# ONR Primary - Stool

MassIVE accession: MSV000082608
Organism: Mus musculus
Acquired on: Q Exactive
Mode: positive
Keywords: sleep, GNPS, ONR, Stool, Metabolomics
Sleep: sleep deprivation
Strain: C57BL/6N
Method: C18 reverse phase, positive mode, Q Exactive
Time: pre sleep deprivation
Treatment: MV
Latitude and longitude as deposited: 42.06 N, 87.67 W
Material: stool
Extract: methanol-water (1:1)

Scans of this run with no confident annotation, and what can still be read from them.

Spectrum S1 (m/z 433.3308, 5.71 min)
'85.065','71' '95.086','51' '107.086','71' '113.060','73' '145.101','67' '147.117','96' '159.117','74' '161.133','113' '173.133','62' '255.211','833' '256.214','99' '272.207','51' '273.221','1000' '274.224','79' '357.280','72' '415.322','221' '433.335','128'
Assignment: Tentatively Barbourgenin, CC1C2C(CC3C4CCC5CC(O)CCC5(C)C4CCC32C)OC12CCC(CO)CO2 or a related isomer (C27H44O4, [M+H]+).
Peak formulas, by exact mass: 433.335 precursor; 415.322 C27H43O3+ loss of H2O; 357.280 C24H37O2+ loss of C3H8O2; 273.221 C19H29O+ loss of C8H16O3; 255.211 C19H27+ loss of C8H18O4; 173.133 C13H17+; 161.133 C12H17+; 159.117 C12H15+; 147.117 C11H15+; 145.101 C11H13+; 113.060 C6H9O2+; 107.086 C8H11+; 95.086 C7H11+; 85.065 C5H9O+

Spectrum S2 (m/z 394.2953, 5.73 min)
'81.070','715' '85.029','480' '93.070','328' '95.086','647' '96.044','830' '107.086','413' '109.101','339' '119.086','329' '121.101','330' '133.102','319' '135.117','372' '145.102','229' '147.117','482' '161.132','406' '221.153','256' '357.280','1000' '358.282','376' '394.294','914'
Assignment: Best ion formula, uncertain: C23H40NO4+.
Peak formulas, by exact mass: 394.294 precursor; 221.153 C14H21O2+ loss of C9H19NO2; 161.132 C12H17+; 147.117 C11H15+; 145.102 C11H13+; 135.117 C10H15+; 133.102 C10H13+; 121.101 C9H13+; 119.086 C9H11+; 109.101 C8H13+; 107.086 C8H11+; 96.044 C5H6NO+; 95.086 C7H11+; 93.070 C7H9+; 85.029 C4H5O2+; 81.070 C6H9+

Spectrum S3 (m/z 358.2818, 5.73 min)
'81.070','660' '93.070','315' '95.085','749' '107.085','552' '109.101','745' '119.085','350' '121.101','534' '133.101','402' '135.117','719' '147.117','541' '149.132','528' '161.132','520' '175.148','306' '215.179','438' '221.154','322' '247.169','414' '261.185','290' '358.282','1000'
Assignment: By mass alone: 161.132 C12H17+, 149.132 C11H17+, 147.117 C11H15+, 135.117 C10H15+, 133.101 C10H13+, 121.101 C9H13+, 119.085 C9H11+, 109.101 C8H13+, 107.085 C8H11+, 95.085 C7H11+, 93.070 C7H9+, 81.070 C6H9+.

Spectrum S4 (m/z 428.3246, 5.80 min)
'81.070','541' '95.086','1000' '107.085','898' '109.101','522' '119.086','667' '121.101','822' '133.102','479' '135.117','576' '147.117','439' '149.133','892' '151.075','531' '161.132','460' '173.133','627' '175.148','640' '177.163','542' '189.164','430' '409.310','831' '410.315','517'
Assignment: Best ion formula, uncertain: C28H43O3+. What was isolated is the M+1 isotope of that ion.

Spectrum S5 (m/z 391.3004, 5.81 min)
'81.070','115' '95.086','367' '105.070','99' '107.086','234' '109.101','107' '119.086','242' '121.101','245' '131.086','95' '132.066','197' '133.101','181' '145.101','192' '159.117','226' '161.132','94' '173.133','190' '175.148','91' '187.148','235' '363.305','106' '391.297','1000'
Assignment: Best ion formula, uncertain: C28H39O+. Another ion of the same compound would help confirm this.
Peak formulas, by exact mass: 391.297 precursor; 363.305 C27H39+ loss of CO; 187.148 C14H19+; 175.148 C13H19+; 173.133 C13H17+; 161.132 C12H17+; 159.117 C12H15+; 145.101 C11H13+; 133.101 C10H13+; 131.086 C10H11+; 121.101 C9H13+; 119.086 C9H11+; 109.101 C8H13+; 107.086 C8H11+; 105.070 C8H9+; 95.086 C7H11+; 81.070 C6H9+

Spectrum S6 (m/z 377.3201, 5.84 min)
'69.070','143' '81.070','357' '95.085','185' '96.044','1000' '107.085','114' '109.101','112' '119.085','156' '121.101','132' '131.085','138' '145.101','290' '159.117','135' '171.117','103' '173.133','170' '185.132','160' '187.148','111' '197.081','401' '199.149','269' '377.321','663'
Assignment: Best ion formula, uncertain: C28H41+. A better scan would help confirm this.
Peak formulas, by exact mass: 377.321 precursor; 199.149 C15H19+ loss of C13H22; 187.148 C14H19+ loss of C14H22; 185.132 C14H17+ loss of C14H24; 173.133 C13H17+; 171.117 C13H15+; 159.117 C12H15+; 145.101 C11H13+; 131.085 C10H11+; 121.101 C9H13+; 119.085 C9H11+; 109.101 C8H13+; 107.085 C8H11+; 95.085 C7H11+; 81.070 C6H9+; 69.070 C5H9+

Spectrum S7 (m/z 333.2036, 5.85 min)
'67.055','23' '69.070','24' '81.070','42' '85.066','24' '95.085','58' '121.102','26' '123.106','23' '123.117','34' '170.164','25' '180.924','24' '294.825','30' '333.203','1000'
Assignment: Likely formula C18H30O4 ([M+Na]+, ion C18H30NaO4+). A better scan would help confirm this.
Peak formulas, by exact mass: 333.203 precursor; 123.117 C9H15+; 121.102 C9H13+; 95.085 C7H11+; 85.066 C5H9O+; 81.070 C6H9+; 69.070 C5H9+; 67.055 C5H7+

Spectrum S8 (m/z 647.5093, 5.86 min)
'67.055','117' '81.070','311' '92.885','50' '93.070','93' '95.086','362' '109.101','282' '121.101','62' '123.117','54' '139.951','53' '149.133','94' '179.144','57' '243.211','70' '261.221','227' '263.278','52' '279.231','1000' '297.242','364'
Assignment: Ranked ion formulas (unconfirmed): C36H71O9+ 0.87; C35H72N2O6P+ 0.08. If right, neutral C36H70O9, [M+H]+. Under C36H71O9+: fragments: 297.242 C18H33O3+, 279.231 C18H31O2+, 261.221 C18H29O+, 243.211 C18H27+, 149.133 C11H17+, 123.117 C9H15+, 121.101 C9H13+, 109.101 C8H13+, 95.086 C7H11+, 93.070 C7H9+, 81.070 C6H9+, 67.055 C5H7+.

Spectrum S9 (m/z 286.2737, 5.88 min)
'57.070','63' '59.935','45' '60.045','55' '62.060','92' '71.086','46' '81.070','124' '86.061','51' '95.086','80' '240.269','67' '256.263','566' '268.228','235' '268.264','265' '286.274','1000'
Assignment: Likely formula C17H35NO2 ([M+H]+, ion C17H36NO2+).
Ranked candidates for C17H35NO2 [M+H]+: 3-dehydro-15-methylhexadecasphinganine, CC(C)CCCCCCCCCCCC(=O)C(N)CO: 0.14; 2-amino-1-hydroxyheptadecan-3-one, CCCCCCCCCCCCCCC(=O)C(N)CO: 0.04; something else: 0.82
Peak formulas, by exact mass: 286.274 precursor; 268.264 C17H34NO+ loss of H2O; 256.263 C16H34NO+ loss of CH2O; 240.269 C16H34N+ loss of CH2O2; 95.086 C7H11+ loss of C10H25NO2; 86.061 C4H8NO+; 81.070 C6H9+; 71.086 C5H11+; 62.060 C2H8NO+; 60.045 C2H6NO+; 57.070 C4H9+

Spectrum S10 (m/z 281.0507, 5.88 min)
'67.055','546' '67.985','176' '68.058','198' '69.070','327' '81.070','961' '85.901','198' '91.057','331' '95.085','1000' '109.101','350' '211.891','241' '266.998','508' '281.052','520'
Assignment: Likely siloxane background ion. A better scan would help confirm this.

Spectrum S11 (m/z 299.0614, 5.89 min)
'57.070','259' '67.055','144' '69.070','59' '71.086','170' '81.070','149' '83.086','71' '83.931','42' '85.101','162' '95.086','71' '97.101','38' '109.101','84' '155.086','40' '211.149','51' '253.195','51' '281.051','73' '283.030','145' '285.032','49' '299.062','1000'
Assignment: Mass differences fit H2O to 281.051. By mass alone: 97.101 C7H13+, 95.086 C7H11+, 85.101 C6H13+, 83.086 C6H11+, 81.070 C6H9+, 71.086 C5H11+, 69.070 C5H9+, 67.055 C5H7+, 57.070 C4H9+.

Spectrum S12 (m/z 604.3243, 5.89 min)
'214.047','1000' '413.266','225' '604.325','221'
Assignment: Best ion formula, uncertain: C34H47NNaO7+.
Ranked candidates for C34H47NO7 [M+Na]+: CC(CCC(=O)O)C1CCC2C3C(O)CC4CC(OC(=O)CC5C(=O)Nc6ccccc65)CCC4(C)C3CC(O)C12C (in silico): 0.23; something else: 0.77
Peak formulas, by exact mass: 604.325 precursor; 413.266 C24H38NaO4+ loss of C10H9NO3; 214.047 C10H9NNaO3+

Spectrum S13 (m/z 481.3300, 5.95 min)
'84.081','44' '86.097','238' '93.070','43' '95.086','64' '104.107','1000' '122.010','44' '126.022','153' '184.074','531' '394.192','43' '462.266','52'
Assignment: By mass alone: 104.107 C5H14NO+, 95.086 C7H11+, 86.097 C5H12N+.

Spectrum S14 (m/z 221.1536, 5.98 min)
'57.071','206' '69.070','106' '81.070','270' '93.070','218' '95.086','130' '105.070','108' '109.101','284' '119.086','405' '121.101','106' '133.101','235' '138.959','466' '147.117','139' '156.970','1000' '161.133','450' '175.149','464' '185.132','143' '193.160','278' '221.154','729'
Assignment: Likely formula C14H20O2 ([M+H]+, ion C14H21O2+).
Peak formulas, by exact mass: 221.154 precursor; 193.160 C13H21O+ loss of CO; 185.132 C14H17+ loss of 2 H2O; 175.149 C13H19+ loss of CH2O2; 161.133 C12H17+ loss of C2H4O2; 147.117 C11H15+ loss of C3H6O2; 133.101 C10H13+ loss of C4H8O2; 121.101 C9H13+ loss of C5H8O2; 119.086 C9H11+ loss of C5H10O2; 109.101 C8H13+ loss of C6H8O2; 105.070 C8H9+ loss of C6H12O2; 95.086 C7H11+ loss of C7H10O2; 93.070 C7H9+ loss of C7H12O2; 81.070 C6H9+ loss of C8H12O2; 69.070 C5H9+ loss of C9H12O2; 57.071 C4H9+ loss of C10H12O2

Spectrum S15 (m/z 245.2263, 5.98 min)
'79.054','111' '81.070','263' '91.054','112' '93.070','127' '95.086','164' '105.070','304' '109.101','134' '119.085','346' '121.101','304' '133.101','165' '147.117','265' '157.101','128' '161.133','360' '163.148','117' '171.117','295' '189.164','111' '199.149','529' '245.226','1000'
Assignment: Composition C18H29+; not identified further.
Ranked candidates for C18H30O [M+H-H2O]+: octadeca-7,9,12,15-tetraen-6-ol, CCC=CCC=CCC=CC=CC(O)CCCCC: 0.30; octadeca-6,10,12,15-tetraen-9-ol, CCC=CCC=CC=CC(O)CC=CCCCCC: 0.19; octadeca-4,6,9,12-tetraen-3-ol, CCCCCC=CCC=CCC=CC=CC(O)CC: 0.08; octadeca-3,5,9,12-tetraen-7-ol, CCC=CC=CC(O)CC=CCC=CCCCCC: 0.04; something else: 0.39
Peak formulas, by exact mass: 245.226 precursor; 189.164 C14H21+ loss of C4H8; 163.148 C12H19+ loss of C6H10; 161.133 C12H17+ loss of C6H12; 147.117 C11H15+ loss of C7H14; 133.101 C10H13+ loss of C8H16; 121.101 C9H13+ loss of C9H16; 119.085 C9H11+ loss of C9H18; 109.101 C8H13+ loss of C10H16; 105.070 C8H9+ loss of C10H20; 95.086 C7H11+ loss of C11H18; 93.070 C7H9+ loss of C11H20; 91.054 C7H7+ loss of C11H22; 81.070 C6H9+ loss of C12H20; 79.054 C6H7+ loss of C12H22
